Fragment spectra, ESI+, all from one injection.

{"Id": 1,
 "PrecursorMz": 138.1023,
 "peaks": [[82.0642,3,"C5H8N+ (C2H4N2 lost)"],[95.0609,4,"C5H7N2+ (C2H5N lost)"],[97.0732,6],[98.0963,3,"C6H12N+ (CN2 lost)"],[119.9582,3],[121.0773,4],[122.0722,3,"C6H8N3+ (CH4 lost)"],[138.1024,100,"C7H12N3+ (precursor)"]]}
ID: The ion is C7H12N3+. Confidence 0.99. Retention 14.6 min.

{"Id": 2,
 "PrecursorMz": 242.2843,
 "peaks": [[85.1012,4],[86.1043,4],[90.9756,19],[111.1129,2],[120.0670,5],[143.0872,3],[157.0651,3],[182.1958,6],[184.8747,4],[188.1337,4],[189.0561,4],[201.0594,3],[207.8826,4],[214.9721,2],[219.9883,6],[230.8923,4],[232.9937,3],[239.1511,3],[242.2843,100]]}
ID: Ion formula probably C16H36N+. Retention 14.6 min.

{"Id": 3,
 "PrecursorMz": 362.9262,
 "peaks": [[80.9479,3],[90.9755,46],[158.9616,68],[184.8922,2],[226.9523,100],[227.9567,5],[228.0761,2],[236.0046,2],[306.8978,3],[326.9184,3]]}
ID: Likely inorganic or metal-containing ion. Confidence 0.80. Retention 14.6 min.

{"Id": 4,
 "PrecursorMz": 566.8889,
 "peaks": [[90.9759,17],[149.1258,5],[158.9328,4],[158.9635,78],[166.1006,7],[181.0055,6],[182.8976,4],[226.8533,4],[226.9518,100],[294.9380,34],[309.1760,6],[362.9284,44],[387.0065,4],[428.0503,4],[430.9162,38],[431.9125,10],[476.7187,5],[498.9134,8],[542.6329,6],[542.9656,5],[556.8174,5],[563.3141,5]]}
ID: Likely inorganic or metal-containing ion. Confidence 0.80. Retention 14.6 min.

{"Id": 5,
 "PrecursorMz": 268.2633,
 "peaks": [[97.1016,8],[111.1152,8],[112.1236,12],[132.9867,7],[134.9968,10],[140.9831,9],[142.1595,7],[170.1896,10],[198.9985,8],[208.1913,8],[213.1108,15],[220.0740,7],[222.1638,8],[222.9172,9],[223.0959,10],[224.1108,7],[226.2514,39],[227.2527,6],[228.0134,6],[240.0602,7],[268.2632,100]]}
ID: Ion formula probably C17H34NO+. Retention 14.6 min.

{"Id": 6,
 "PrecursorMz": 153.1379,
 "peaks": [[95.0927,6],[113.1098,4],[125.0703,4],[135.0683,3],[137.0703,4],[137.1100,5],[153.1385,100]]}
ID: Ion formula probably C9H17N2+. This scan alone may not settle the call. Retention 14.6 min.

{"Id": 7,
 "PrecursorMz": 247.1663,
 "peaks": [[90.9716,2],[121.0794,6],[123.0799,5],[124.0868,100,"C6H10N3+"],[125.0893,9],[128.9621,4],[148.0859,11,"C8H10N3+ (C4H9N3 lost)"],[148.1111,5],[149.0866,4],[165.1126,15,"C8H13N4+ (C4H6N2 lost)"],[166.1199,4],[174.0780,5,"C8H8N5+ (C4H11N lost)"],[177.1259,6],[187.1210,4],[190.0932,4],[203.0706,4],[206.1160,6],[230.1084,4],[230.1404,6,"C12H16N5+ (NH3 lost)"],[235.8987,2],[247.1698,17]]}
ID: Ion formula probably C12H19N6+. Confidence 0.74. Retention 14.6 min.

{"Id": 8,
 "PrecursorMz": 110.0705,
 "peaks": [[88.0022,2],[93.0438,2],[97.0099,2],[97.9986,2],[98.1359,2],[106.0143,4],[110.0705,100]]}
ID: Ion C5H8N3+, likely [M+H]+ of C5H7N3; structure open. Retention 14.6 min.

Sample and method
Species: Citrus sinensis
Mass spectrometer: maXis 4G
Preparation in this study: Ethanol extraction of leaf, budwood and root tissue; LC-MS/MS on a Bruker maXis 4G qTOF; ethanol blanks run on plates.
Extract: ethanol
Disease rating: 3
Health: Sick
Genotype: rootstock Swingle
Strain: Hamlin scion
Material: Budwood
Setting: orchard grove
Project: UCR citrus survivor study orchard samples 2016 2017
